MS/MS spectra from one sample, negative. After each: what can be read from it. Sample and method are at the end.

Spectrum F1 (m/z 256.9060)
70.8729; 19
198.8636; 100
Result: Likely inorganic or metal-containing ion. A better scan would help confirm this. Retention time: 376 s. Energy setting: 21.5.

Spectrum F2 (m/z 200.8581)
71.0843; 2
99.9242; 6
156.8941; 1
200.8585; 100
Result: Likely inorganic or metal-containing ion. Retention time: 377 s. Energy setting: 21.5.

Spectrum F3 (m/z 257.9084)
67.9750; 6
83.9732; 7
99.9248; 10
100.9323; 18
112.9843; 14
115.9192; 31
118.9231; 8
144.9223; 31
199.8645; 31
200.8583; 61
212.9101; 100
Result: Likely inorganic or metal-containing ion. Retention time: 377 s. Energy setting: 21.5.

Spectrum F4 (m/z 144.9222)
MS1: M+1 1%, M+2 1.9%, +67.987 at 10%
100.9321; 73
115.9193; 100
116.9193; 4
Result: Likely inorganic or metal-containing ion. Retention time: 377 s. Energy setting: 21.5.

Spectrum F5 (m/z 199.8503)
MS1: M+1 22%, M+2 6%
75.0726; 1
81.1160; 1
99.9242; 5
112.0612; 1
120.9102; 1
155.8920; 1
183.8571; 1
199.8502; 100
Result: Likely inorganic or metal-containing ion. Retention time: 378 s. Energy setting: 21.5.

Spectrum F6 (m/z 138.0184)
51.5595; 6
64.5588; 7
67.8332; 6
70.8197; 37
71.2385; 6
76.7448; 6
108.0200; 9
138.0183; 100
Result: Likely inorganic or metal-containing ion. A better scan would help confirm this. Retention time: 378 s. Energy setting: 21.5.

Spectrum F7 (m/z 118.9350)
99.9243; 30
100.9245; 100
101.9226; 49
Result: Likely inorganic or metal-containing ion. A better scan would help confirm this. The spectrum may be mixed. Retention time: 378 s. Energy setting: 21.5.

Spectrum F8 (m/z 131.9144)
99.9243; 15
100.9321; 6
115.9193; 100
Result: Likely inorganic or metal-containing ion. A better scan would help confirm this. Retention time: 378 s. Energy setting: 21.5.

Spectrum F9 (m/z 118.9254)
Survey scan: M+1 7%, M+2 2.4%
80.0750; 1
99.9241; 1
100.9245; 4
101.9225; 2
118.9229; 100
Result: Likely inorganic or metal-containing ion. Retention time: 379 s. Energy setting: 21.5.

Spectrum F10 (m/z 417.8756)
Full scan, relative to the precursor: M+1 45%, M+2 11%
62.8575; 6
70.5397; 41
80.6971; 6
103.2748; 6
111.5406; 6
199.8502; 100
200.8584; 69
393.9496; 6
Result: Likely inorganic or metal-containing ion. A better scan would help confirm this. Retention time: 379 s. Energy setting: 21.5.

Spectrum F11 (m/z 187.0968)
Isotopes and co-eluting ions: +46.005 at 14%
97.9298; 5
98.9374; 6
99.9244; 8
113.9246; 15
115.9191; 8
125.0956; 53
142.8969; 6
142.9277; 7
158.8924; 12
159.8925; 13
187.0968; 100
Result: Likely inorganic or metal-containing ion. A better scan would help confirm this. Retention time: 380 s. Energy setting: 21.5.

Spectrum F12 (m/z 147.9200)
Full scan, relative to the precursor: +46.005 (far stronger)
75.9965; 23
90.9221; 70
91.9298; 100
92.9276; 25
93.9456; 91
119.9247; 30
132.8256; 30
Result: Likely inorganic or metal-containing ion. Retention time: 380 s. Energy setting: 21.5.

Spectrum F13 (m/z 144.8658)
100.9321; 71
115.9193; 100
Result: Likely inorganic or metal-containing ion. The spectrum may be mixed. Retention time: 381 s. Energy setting: 21.5.

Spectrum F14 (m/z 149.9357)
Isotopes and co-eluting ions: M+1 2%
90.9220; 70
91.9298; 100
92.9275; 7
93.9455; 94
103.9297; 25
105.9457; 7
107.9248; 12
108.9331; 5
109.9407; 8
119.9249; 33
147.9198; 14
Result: Likely inorganic or metal-containing ion. Retention time: 385 s. Energy setting: 21.5.

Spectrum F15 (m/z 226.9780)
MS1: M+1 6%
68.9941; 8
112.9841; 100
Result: Likely inorganic or metal-containing ion. Retention time: 387 s. Energy setting: 21.5.

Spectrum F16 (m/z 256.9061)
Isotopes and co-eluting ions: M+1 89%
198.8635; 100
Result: Likely inorganic or metal-containing ion. Retention time: 387 s. Energy setting: 21.5.

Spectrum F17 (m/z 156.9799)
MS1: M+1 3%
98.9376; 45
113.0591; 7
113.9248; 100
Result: Likely inorganic or metal-containing ion. Retention time: 388 s. Energy setting: 21.5.

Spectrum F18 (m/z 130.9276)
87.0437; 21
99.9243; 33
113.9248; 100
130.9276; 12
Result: Likely inorganic or metal-containing ion. Retention time: 388 s. Energy setting: 21.5.

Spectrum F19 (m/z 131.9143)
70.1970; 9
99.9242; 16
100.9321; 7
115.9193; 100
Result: Likely inorganic or metal-containing ion. A better scan would help confirm this. Retention time: 389 s. Energy setting: 21.5.

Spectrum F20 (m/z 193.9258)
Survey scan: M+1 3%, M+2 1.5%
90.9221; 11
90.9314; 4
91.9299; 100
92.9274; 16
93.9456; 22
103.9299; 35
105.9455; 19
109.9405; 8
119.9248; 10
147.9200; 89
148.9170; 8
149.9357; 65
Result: Likely inorganic or metal-containing ion. Retention time: 390 s. Energy setting: 21.5.

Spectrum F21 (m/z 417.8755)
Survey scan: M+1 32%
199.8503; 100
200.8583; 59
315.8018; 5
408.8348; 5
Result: Likely inorganic or metal-containing ion. Retention time: 390 s. Energy setting: 21.5.

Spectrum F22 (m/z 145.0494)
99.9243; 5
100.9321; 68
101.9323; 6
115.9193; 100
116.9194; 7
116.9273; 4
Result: Likely inorganic or metal-containing ion. The spectrum may be mixed. Retention time: 390 s. Energy setting: 21.5.

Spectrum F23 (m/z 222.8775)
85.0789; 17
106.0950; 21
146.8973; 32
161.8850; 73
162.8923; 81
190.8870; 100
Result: Likely inorganic or metal-containing ion. Retention time: 390 s. Energy setting: 21.5.

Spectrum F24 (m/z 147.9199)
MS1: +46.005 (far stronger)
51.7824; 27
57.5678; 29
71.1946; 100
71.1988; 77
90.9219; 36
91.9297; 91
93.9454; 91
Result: Likely inorganic or metal-containing ion. Retention time: 391 s. Energy setting: 21.5.

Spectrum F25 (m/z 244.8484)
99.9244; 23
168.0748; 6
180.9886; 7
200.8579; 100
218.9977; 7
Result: Likely inorganic or metal-containing ion. A better scan would help confirm this. Retention time: 392 s. Energy setting: 21.5.

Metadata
Organism or sample type: Solanum lycopersicum
Acquired on: Thermo Q Exactive Plus Orbitrap
Preparation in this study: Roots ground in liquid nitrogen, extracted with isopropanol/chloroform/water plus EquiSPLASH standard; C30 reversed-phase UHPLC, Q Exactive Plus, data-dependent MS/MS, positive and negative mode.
Method: C30 reversed phase, negative mode
Strain: Moneymaker
Extract: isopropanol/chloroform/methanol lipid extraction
Material: roots
Treatment: hypoxia (48 h waterlogging)
Study: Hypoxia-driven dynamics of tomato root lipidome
